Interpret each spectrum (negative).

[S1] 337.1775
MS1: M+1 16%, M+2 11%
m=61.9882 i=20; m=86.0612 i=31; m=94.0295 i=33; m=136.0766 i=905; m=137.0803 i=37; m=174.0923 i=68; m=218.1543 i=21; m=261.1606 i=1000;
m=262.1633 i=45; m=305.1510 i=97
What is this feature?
Candidate ion formulas, none certain: C17H25N2O5- 0.87. If right, neutral C17H26N2O5, [M-H]-. Under C17H25N2O5-: fragment formulas: 305.1510 C16H21N2O4-, 261.1606 C15H21N2O2-, 174.0923 C11H12NO-, 136.0766 C8H10NO-. tR 8.6 min. Energy setting: 30.

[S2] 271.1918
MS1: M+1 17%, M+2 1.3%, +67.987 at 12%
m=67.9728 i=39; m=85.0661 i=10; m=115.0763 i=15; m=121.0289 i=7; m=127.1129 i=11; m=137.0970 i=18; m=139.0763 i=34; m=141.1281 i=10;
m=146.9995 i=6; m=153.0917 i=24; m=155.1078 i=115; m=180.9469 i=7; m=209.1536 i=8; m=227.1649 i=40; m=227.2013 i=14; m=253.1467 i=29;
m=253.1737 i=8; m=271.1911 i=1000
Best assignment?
C15H27O4-; most likely C15H28O4 as [M-H]-. No structure assigned. Confidence 0.81. tR 8.7 min. Energy setting: 30.
Annotated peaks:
  85.0661 = C5H9O-
  115.0763 = C6H11O2-
  121.0289 = C7H5O2-
  127.1129 = C8H15O-
  137.0970 = C9H13O-
  139.0763 = C8H11O2-
  141.1281 = C9H17O-
  153.0917 = C9H13O2-
  155.1078 = C9H15O2-
  209.1536 = C13H21O2- (C2H6O2 lost)
  227.1649 = C13H23O3- (C2H4O lost)
  227.2013 = C14H27O2- (CO2 lost)
  271.1911 = precursor

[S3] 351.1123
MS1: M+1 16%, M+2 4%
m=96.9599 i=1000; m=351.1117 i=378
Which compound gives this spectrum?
C14H23O8S-; most likely C14H24O8S as [M-H]-. No structure assigned. Confidence 0.73. tR 8.7 min. Energy setting: 30.
Annotated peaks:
  96.9599 = HO4S-
  351.1117 = precursor
Possible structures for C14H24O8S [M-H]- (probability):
  CCCCCCCCCCC=COOOC(O)=C1OS(=O)(=O)O1 (0.11)
  not listed (0.89)

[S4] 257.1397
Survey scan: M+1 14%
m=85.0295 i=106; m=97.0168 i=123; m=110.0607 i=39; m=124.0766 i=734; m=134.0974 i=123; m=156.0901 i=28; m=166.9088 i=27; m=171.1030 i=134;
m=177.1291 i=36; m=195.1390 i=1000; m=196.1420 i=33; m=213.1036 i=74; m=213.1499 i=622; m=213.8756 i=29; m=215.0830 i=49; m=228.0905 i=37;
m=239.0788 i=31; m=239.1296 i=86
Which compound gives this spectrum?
Mass differences fit CO2 to 213.1499. tR 8.8 min. Energy setting: 30.

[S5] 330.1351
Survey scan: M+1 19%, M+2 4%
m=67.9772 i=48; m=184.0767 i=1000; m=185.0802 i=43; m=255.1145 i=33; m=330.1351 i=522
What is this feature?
Ion formula probably C18H20NO5-. Confidence 0.73. tR 8.8 min. Energy setting: 30.
Annotated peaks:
  184.0767 = C12H10NO-
  330.1351 = precursor

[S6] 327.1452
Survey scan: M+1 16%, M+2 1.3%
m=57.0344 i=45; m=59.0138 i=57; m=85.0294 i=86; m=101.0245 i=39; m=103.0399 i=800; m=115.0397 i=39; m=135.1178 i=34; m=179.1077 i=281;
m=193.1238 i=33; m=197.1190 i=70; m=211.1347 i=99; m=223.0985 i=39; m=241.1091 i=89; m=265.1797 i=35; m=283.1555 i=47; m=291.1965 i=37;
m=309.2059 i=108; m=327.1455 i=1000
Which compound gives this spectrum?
Ion formula probably C16H23O7-. Confidence 0.81. tR 8.9 min. Energy setting: 30.
Annotated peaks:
  57.0344 = C3H5O-
  59.0138 = C2H3O2-
  85.0294 = C4H5O2-
  101.0245 = C4H5O3-
  103.0399 = C4H7O3-
  115.0397 = C5H7O3-
  135.1178 = C10H15-
  179.1077 = C11H15O2-
  193.1238 = C12H17O2-
  197.1190 = C11H17O3-
  211.1347 = C12H19O3-
  223.0985 = C12H15O4-
  241.1091 = C12H17O5- (C4H6O2 lost)
  283.1555 = C15H23O5- (CO2 lost)
  327.1455 = precursor

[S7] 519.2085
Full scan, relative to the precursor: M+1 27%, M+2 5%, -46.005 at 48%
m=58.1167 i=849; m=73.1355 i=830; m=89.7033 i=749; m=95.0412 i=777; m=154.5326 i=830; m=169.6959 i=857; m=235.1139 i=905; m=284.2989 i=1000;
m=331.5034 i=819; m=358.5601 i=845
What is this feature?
Ion formula probably C23H35O13-. Some main peaks are unassigned, so the spectrum may be mixed. tR 8.9 min. Energy setting: 30.

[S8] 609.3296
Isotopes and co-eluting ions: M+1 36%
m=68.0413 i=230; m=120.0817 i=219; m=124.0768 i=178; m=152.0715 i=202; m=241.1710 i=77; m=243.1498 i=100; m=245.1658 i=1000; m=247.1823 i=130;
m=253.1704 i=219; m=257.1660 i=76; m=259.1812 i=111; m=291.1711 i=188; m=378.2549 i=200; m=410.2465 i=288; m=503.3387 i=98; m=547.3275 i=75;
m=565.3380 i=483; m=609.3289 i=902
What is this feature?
Mass differences fit CO2 to 565.3380. Candidate ion formulas, none certain: C33H45N4O7- 0.10. tR 8.9 min. Energy setting: 30.

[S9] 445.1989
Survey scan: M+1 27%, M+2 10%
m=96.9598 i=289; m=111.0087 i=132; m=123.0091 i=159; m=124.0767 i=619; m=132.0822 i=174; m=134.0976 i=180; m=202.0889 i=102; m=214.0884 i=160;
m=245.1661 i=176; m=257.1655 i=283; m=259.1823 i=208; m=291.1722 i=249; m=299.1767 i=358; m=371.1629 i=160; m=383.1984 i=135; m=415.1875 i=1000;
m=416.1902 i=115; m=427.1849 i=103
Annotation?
Mass differences fit CH2O to 415.1875. Candidate ion formulas, none certain: C23H29N2O7- 0.77. If right, neutral C23H30N2O7, [M-H]-. Under C23H29N2O7-: fragment formulas: 415.1875 C22H27N2O6-, 383.1984 C22H27N2O4-, 371.1629 C20H23N2O5-, 299.1767 C18H23N2O2-, 291.1722 C16H23N2O3-, 259.1823 C16H23N2O-, 257.1655 C16H21N2O-, 245.1661 C15H21N2O-, 214.0884 C13H12NO2-, 134.0976 C9H12N-, 132.0822 C9H10N-, 124.0767 C7H10NO-, 111.0087 C5H3O3-. tR 8.9 min. Energy setting: 30.

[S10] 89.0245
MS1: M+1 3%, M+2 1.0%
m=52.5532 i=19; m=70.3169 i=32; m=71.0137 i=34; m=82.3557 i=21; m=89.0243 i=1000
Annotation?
The ion is C3H5O3-. This scan alone may not settle the call. tR 9.0 min. Energy setting: 30.

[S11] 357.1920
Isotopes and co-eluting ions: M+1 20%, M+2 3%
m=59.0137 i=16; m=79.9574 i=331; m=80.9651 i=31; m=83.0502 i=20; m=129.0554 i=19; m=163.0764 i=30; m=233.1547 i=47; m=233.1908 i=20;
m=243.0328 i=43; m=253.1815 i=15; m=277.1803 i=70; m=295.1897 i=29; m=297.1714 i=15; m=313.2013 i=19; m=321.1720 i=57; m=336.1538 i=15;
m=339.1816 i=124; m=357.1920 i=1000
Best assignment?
Ion formula probably C18H29O7-. tR 9.0 min. Energy setting: 30.

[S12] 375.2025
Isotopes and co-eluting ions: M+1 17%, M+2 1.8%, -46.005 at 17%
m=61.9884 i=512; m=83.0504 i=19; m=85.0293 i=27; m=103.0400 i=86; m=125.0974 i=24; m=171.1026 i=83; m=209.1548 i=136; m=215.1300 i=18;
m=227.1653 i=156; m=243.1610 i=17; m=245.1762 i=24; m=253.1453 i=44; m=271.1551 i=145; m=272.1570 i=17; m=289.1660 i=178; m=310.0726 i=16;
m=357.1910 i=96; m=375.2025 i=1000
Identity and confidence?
The ion is C18H31O8-. Confidence 1.00. tR 9.0 min. Energy setting: 30.
Annotated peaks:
  85.0293 = C4H5O2-
  103.0400 = C4H7O3-
  125.0974 = C8H13O-
  171.1026 = C9H15O3-
  209.1548 = C13H21O2-
  227.1653 = C13H23O3-
  245.1762 = C13H25O4-
  253.1453 = C14H21O4-
  271.1551 = C14H23O5-
  289.1660 = C14H25O6- (C4H6O2 lost)
  357.1910 = C18H29O7- (H2O lost)
  375.2025 = precursor

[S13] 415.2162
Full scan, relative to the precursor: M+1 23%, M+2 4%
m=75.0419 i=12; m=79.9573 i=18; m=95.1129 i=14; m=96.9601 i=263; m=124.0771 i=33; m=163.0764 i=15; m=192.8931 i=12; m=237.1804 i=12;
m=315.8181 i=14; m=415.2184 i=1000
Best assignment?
Candidate ion formulas, none certain: C21H35O6S- 0.23. tR 9.0 min. Energy setting: 30.

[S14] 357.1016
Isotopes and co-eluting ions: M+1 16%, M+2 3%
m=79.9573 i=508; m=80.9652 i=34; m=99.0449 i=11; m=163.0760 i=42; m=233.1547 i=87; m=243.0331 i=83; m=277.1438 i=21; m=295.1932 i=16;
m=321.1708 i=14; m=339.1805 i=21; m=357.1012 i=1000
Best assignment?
Tentatively Cc1c(C)c2c(c(C)c1OS(=O)(=O)O)CCC(C)(CCC(=O)O)O2 (C16H22O7S, [M-H]-). Confidence 0.67. tR 9.1 min. Energy setting: 30.
Annotated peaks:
  80.9652 = HO3S-
  163.0760 = C10H11O2-
  233.1547 = C15H21O2-
  243.0331 = C10H11O5S-
  277.1438 = C16H21O4- (SO3 lost)
  357.1012 = precursor
Possible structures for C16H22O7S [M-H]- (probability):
  Cc1c(C)c2c(c(C)c1OS(=O)(=O)O)CCC(C)(CCC(=O)O)O2 (0.67)
  Cc1c(C)c(OS(=O)(=O)O)c(C)c(CCC2(C)CCC(=O)O2)c1O (0.09)
  not listed (0.24)

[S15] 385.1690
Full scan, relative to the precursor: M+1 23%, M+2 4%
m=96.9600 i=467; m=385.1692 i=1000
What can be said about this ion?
Ion formula probably C19H29O6S-. Another ion of the same compound would help confirm this. Confidence 0.79. tR 9.1 min. Energy setting: 30.
Annotated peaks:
  96.9600 = HO4S-
  385.1692 = precursor

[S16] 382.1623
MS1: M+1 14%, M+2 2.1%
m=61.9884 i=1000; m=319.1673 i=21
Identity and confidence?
Candidate ion formulas, none certain: C17H24N3O7- 0.53; C15H29NO8P- 0.21. tR 9.1 min. Energy setting: 30.

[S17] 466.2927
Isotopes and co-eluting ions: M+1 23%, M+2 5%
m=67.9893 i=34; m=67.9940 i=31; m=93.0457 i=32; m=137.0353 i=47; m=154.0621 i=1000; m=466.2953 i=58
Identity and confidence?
Ion formula probably C24H40N3O6-. Confidence 0.65. tR 9.1 min. Energy setting: 30.
Annotated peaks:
  137.0353 = C6H5N2O2-
  154.0621 = C6H8N3O2-
  466.2953 = precursor

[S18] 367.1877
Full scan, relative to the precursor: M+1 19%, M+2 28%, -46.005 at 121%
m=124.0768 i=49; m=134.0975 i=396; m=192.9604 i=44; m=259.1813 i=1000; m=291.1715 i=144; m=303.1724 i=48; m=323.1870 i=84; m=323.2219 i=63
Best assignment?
Candidate ion formulas, none certain: C18H27N2O6- 0.88. Under C18H27N2O6-: peaks explained: 303.1724 C17H23N2O3-, 291.1715 C16H23N2O3-, 259.1813 C16H23N2O-, 134.0975 C9H12N-, 124.0768 C7H10NO-. tR 9.1 min. Energy setting: 30.

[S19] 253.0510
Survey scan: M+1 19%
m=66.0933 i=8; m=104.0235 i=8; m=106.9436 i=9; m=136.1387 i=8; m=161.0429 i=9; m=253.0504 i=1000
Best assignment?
Ion formula probably C15H9O4-. tR 9.2 min. Energy setting: 30.

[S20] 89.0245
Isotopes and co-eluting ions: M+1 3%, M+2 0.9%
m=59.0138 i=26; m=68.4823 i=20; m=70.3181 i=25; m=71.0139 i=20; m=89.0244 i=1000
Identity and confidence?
The ion is C3H5O3-. Possibly formed in the source. Confidence 1.00. tR 9.2 min. Energy setting: 30.
Annotated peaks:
  59.0138 = C2H3O2- (CH2O lost)
  71.0139 = C3H3O2- (H2O lost)
  89.0244 = precursor

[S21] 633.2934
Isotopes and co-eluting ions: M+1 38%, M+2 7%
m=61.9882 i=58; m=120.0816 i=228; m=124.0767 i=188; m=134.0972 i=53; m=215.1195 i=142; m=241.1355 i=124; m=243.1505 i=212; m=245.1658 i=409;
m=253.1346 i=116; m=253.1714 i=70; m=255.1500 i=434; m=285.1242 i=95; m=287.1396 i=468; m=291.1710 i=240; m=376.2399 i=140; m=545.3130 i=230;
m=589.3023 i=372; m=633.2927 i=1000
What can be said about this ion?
Ion formula probably C34H41N4O8-. Another ion of the same compound would help confirm this. Confidence 0.88. tR 9.3 min. Energy setting: 30.
Annotated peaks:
  120.0816 = C8H10N-
  124.0767 = C7H10NO-
  134.0972 = C9H12N-
  215.1195 = C13H15N2O-
  241.1355 = C15H17N2O-
  243.1505 = C15H19N2O-
  245.1658 = C15H21N2O-
  253.1346 = C16H17N2O-
  253.1714 = C17H21N2-
  255.1500 = C16H19N2O-
  285.1242 = C16H17N2O3-
  287.1396 = C16H19N2O3-
  291.1710 = C16H23N2O3-
  376.2399 = C24H30N3O-
  545.3130 = C32H41N4O4- (C2O4 lost)
  589.3023 = C33H41N4O6- (CO2 lost)
  633.2927 = precursor

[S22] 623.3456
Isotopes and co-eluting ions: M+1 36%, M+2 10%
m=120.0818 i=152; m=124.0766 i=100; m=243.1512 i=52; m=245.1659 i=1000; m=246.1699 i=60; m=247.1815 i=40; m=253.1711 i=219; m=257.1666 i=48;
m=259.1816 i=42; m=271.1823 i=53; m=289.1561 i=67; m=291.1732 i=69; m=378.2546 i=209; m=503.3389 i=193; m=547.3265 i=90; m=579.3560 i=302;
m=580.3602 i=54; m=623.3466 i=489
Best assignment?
Mass differences fit CO2 to 579.3560. Candidate ion formulas, none certain: C34H47N4O7- 0.10. tR 9.3 min. Energy setting: 30.

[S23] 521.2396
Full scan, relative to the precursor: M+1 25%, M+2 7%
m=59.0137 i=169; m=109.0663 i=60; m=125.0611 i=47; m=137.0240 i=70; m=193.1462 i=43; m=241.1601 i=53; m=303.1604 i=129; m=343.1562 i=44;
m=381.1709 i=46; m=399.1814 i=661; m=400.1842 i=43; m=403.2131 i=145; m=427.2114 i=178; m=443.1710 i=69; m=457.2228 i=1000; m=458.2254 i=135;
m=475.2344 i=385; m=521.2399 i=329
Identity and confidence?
Ion formula probably C27H37O10-. Confidence 0.86. tR 9.4 min. Energy setting: 30.
Annotated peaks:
  59.0137 = C2H3O2-
  109.0663 = C7H9O-
  125.0611 = C7H9O2-
  137.0240 = C7H5O3-
  241.1601 = C17H21O-
  303.1604 = C18H23O4-
  343.1562 = C20H23O5-
  399.1814 = C23H27O6-
  403.2131 = C23H31O6-
  427.2114 = C25H31O6- (C2H6O4 lost)
  443.1710 = C24H27O8- (C3H10O2 lost)
  457.2228 = C26H33O7- (CH2O2 + H2O lost)
  475.2344 = C26H35O8- (CH2O2 lost)
  521.2399 = precursor

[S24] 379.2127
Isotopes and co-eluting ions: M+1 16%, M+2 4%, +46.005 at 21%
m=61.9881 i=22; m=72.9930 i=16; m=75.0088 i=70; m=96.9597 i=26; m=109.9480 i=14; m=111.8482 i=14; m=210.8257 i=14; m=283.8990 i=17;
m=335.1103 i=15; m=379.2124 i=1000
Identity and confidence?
Ion formula probably C21H31O6-. tR 9.4 min. Energy setting: 30.

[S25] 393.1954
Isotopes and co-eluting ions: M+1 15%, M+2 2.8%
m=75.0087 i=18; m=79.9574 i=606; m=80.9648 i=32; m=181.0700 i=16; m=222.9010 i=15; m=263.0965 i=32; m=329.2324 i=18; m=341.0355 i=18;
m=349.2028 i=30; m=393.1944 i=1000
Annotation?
C18H33O7S-; most likely C18H34O7S as [M-H]-. No structure assigned. Confidence 0.79. tR 9.5 min. Energy setting: 30.
Annotated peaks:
  80.9648 = HO3S-
  263.0965 = C11H19O5S-
  393.1944 = precursor

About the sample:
MS platform: Thermo Scientific Q Exactive Plus
